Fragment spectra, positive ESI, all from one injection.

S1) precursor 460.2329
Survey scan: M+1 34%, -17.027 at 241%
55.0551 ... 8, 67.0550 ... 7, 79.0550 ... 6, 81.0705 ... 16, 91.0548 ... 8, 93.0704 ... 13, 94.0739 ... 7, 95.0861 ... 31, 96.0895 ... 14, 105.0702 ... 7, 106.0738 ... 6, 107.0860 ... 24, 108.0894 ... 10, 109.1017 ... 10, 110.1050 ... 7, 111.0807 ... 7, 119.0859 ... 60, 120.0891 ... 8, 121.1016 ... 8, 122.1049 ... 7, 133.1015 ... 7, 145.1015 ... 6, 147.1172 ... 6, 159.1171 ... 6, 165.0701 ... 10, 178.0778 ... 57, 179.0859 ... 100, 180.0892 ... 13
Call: Ranked ion formulas (unconfirmed): C25H34NO7+ 0.79. Under C25H34NO7+: fragments: 179.0859 C14H11+, 165.0701 C13H9+, 159.1171 C12H15+, 147.1172 C11H15+, 145.1015 C11H13+, 133.1015 C10H13+, 121.1016 C9H13+, 119.0859 C9H11+, 111.0807 C7H11O+, 109.1017 C8H13+, 107.0860 C8H11+, 105.0702 C8H9+, 95.0861 C7H11+, 93.0704 C7H9+, 91.0548 C7H7+, 81.0705 C6H9+, 79.0550 C6H7+, 67.0550 C5H7+, 55.0551 C4H7+. RT = 10.1 min Collision energy 55.

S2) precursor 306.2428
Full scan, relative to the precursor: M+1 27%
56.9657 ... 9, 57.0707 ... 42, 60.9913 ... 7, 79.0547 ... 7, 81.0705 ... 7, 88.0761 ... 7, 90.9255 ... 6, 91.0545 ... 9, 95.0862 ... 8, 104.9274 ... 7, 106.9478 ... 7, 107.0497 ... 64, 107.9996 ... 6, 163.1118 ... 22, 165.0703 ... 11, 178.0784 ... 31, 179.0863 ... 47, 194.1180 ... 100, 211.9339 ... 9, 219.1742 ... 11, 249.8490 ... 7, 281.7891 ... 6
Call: Tentative composition C19H32NO2+. Estimated probability 0.90. RT = 10.1 min Collision energy 55.
Assigned peaks: m/z 219.1742 C15H23O+ (loss of C4H9NO); m/z 194.1180 C11H16NO2+; m/z 163.1118 C11H15O+; m/z 107.0497 C7H7O+; m/z 95.0862 C7H11+; m/z 91.0545 C7H7+; m/z 88.0761 C4H10NO+; m/z 81.0705 C6H9+; m/z 79.0547 C6H7+; m/z 57.0707 C4H9+

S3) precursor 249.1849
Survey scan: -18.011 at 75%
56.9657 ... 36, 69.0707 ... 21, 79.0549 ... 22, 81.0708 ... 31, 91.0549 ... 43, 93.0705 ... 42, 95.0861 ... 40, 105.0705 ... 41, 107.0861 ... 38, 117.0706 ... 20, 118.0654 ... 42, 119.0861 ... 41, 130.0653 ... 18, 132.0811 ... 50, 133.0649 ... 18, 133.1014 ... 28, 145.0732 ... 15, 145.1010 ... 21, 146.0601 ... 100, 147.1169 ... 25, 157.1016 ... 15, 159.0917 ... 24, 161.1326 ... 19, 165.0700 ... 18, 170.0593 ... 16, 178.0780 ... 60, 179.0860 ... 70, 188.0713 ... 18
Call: Composition C16H25O2+; not identified further. RT = 10.2 min Collision energy 55.

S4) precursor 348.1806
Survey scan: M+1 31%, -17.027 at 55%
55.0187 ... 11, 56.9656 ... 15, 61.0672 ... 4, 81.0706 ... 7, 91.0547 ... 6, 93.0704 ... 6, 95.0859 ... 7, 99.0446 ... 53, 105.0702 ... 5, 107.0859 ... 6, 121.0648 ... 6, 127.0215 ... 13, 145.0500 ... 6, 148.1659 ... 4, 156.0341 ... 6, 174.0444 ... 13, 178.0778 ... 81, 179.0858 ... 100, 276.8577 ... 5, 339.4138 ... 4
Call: Tentative composition C19H26NO5+. Estimated probability 0.71. RT = 10.3 min Collision energy 55.
Assigned peaks: m/z 179.0858 C14H11+; m/z 178.0778 C14H10+•; m/z 145.0500 C6H9O4+; m/z 121.0648 C8H9O+; m/z 107.0859 C8H11+; m/z 105.0702 C8H9+; m/z 99.0446 C5H7O2+; m/z 95.0859 C7H11+; m/z 93.0704 C7H9+; m/z 91.0547 C7H7+; m/z 81.0706 C6H9+; m/z 55.0187 C3H3O+

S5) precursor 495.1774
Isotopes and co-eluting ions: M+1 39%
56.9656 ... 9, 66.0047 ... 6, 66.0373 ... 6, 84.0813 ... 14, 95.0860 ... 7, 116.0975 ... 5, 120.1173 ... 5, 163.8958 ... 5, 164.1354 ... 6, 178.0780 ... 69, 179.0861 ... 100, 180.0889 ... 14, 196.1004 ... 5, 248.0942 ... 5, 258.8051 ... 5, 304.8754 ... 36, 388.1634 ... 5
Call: By mass alone: 95.0860 C7H11+, 84.0813 C5H10N+. RT = 10.3 min Collision energy 55.

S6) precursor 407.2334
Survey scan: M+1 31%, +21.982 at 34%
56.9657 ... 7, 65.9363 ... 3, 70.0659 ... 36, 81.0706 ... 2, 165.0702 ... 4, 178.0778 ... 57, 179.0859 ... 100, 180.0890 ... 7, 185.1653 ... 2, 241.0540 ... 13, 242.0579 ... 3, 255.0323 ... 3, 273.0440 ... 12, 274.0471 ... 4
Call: Ranked ion formulas (unconfirmed): C25H31N2O3+ 0.81. The first would be C25H30N2O3 as [M+H]+. Under C25H31N2O3+: main product ions: 179.0859 C14H11+, 165.0702 C13H9+, 70.0659 C4H8N+. RT = 10.4 min Collision energy 55.

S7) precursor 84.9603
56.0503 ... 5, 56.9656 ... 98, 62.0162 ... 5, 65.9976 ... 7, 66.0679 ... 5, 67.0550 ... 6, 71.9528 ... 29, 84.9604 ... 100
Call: Neutral losses: CO to 56.9656. RT = 10.4 min Collision energy 55.

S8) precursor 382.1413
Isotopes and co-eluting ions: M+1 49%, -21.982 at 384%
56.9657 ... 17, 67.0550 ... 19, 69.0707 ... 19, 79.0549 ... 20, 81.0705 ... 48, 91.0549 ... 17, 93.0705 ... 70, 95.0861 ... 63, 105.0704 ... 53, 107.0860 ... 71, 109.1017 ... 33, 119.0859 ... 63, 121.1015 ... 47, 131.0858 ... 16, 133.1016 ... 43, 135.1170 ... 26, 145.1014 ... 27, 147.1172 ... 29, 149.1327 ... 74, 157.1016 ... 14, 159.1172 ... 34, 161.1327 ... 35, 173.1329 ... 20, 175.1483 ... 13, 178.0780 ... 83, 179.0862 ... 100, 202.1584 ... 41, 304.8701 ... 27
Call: Ion C23H21NNaO3+, likely [M+Na]+ of C23H21NO3; structure open. Another ion of the same compound would help confirm this. Estimated probability 0.89. RT = 10.4 min Collision energy 55.
Assigned peaks: m/z 179.0862 C14H11+; m/z 178.0780 C14H10+•; m/z 173.1329 C13H17+; m/z 159.1172 C12H15+; m/z 157.1016 C12H13+; m/z 147.1172 C11H15+; m/z 145.1014 C11H13+; m/z 135.1170 C10H15+; m/z 133.1016 C10H13+; m/z 131.0858 C10H11+; m/z 121.1015 C9H13+; m/z 119.0859 C9H11+; m/z 109.1017 C8H13+; m/z 107.0860 C8H11+; m/z 105.0704 C8H9+; m/z 95.0861 C7H11+; m/z 93.0705 C7H9+; m/z 91.0549 C7H7+; m/z 81.0705 C6H9+; m/z 79.0549 C6H7+; m/z 69.0707 C5H9+; m/z 67.0550 C5H7+

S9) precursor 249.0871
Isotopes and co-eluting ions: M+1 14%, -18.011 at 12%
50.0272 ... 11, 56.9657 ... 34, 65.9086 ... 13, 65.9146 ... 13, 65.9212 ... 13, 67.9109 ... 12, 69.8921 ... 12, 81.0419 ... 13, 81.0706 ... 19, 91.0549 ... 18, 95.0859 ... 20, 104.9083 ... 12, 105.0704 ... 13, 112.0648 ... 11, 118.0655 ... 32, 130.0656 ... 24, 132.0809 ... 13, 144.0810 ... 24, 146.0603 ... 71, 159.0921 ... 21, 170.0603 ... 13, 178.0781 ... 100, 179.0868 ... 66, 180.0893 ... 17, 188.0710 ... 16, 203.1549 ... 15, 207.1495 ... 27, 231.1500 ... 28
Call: Tentative composition C12H13N2O4+. RT = 10.4 min Collision energy 55.

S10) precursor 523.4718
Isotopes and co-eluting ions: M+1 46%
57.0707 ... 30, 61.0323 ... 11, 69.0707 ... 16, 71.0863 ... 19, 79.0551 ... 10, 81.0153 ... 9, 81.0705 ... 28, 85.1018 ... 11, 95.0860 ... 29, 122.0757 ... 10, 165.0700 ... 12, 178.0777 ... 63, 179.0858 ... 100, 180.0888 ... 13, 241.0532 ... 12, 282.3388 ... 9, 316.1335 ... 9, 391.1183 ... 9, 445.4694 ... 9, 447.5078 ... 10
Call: By mass alone: 95.0860 C7H11+, 85.1018 C6H13+, 81.0705 C6H9+. RT = 10.6 min Collision energy 55.

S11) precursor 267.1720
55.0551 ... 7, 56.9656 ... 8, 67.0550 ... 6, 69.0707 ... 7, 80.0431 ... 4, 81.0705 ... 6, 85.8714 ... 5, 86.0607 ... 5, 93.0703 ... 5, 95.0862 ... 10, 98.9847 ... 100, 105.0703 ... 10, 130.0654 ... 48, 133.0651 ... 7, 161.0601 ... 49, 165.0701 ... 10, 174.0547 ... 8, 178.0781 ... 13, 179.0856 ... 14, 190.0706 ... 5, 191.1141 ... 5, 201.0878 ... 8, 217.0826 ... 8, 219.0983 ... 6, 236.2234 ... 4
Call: Tentative composition C12H28O4P+. Much of the strong signal is not assigned to this ion. RT = 10.6 min Collision energy 55.

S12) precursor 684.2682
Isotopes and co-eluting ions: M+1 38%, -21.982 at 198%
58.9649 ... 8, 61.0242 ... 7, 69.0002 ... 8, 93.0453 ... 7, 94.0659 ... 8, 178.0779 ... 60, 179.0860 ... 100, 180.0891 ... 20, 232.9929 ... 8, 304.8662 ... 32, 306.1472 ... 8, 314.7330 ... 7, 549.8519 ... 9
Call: By mass alone: 94.0659 C6H8N+, 93.0453 C5H5N2+. RT = 10.7 min Collision energy 55.

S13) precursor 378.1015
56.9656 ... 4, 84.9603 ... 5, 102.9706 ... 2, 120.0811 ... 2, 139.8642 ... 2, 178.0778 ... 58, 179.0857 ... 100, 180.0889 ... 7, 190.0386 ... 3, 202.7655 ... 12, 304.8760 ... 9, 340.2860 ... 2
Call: Ranked ion formulas (unconfirmed): C18H18ClFN3O3+ 0.34. RT = 10.7 min Collision energy 55.

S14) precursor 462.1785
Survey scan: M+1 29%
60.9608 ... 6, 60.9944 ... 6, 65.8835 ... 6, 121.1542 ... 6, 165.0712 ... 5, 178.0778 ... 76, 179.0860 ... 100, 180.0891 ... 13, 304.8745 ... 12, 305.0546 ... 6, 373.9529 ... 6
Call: Unassigned. RT = 10.7 min Collision energy 55.

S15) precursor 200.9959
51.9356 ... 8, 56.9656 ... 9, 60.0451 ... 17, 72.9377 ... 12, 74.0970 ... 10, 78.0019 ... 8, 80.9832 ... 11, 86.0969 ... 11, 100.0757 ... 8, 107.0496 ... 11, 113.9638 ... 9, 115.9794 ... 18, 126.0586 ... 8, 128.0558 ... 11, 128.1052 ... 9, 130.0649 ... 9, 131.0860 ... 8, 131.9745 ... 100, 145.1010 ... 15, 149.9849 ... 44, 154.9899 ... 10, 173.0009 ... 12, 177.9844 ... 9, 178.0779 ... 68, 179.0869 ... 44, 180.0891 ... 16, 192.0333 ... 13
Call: No confident match or formula. The spectrum may be mixed. RT = 10.7 min Collision energy 55.

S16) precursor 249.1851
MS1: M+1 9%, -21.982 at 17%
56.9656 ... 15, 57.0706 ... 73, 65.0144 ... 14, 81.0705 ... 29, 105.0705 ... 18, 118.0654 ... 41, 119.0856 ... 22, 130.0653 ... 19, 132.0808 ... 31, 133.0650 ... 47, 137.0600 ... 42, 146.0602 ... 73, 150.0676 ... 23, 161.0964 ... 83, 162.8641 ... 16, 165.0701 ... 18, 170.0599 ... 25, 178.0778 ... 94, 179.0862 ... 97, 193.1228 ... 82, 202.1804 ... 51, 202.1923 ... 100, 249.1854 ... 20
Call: Composition C16H25O2+; not identified further. This scan alone may not settle the call. Much of the strong signal is not assigned to this ion. RT = 10.8 min Collision energy 55.

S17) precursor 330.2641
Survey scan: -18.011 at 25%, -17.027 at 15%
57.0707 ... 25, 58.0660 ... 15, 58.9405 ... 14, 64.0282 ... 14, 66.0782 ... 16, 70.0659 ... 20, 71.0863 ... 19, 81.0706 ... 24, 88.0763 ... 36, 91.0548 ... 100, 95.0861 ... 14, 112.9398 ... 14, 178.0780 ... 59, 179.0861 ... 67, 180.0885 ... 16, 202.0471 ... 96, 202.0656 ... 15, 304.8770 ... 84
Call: Tentative composition C18H36NO4+. RT = 10.9 min Collision energy 55.

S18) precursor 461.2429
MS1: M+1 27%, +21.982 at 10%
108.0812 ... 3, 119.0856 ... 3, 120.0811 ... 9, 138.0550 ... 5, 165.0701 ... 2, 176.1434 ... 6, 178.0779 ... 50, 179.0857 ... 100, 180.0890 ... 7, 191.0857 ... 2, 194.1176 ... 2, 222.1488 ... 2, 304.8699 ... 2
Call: Tentative composition C28H33N2O4+. Estimated probability 0.51. RT = 10.9 min Collision energy 55.
Assigned peaks: m/z 179.0857 C14H11+; m/z 178.0779 C14H10+•; m/z 176.1434 C12H18N+; m/z 138.0550 C7H8NO2+; m/z 120.0811 C8H10N+
Possible structures for C28H29NO4 [M+NH4]+ (probability): 0.13 CC(C)(C)c1ccc(CC(NC(=O)OCC2c3ccccc3-c3ccccc32)C(=O)O)cc1; 0.87 not listed

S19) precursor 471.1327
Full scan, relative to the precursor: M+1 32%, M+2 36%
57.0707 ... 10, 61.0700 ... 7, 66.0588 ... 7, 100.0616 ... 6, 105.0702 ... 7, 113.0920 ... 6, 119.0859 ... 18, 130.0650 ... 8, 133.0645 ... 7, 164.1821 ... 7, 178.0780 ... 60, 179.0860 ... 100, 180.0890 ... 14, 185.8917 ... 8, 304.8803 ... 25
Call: By mass alone: 119.0859 C9H11+, 105.0702 C8H9+. RT = 11.0 min Collision energy 55.

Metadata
Source: Bacteroides thetaiotaomicron
Instrument: Thermo Q-Exactive HF
Study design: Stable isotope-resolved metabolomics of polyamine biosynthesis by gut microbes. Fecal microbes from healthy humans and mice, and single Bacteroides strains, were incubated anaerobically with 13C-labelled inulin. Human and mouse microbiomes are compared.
This injection: material: microbial cells; method: Fmoc-derivatization-LC-HRMS; strain: ATCC 29148; time: 24 h; treatment: 13C-labelled inulin tracer
Project: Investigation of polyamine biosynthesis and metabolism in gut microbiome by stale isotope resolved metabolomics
